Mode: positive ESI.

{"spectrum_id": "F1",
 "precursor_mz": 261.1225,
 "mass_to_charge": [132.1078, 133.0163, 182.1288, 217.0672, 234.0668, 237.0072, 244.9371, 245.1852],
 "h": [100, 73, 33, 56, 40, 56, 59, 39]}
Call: Best ion formula, uncertain: C12H18N2NaO3+. This ion alone may not settle the call. tR 1.4 min.

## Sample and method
Sample origin: Homo sapiens
MS platform: maXis
Study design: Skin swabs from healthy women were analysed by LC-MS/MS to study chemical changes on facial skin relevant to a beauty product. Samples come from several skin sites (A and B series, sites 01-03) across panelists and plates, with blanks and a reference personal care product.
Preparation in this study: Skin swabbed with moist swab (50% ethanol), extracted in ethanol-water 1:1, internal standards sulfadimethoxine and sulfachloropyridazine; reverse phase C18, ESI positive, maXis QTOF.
Sample: clinical group: healthy; method: C18 reverse phase, ESI positive, maXis; extract: ethanol-water 1:1; material: facial skin swab
Project: Shiseido skin samples
Keywords: skin, beauty products
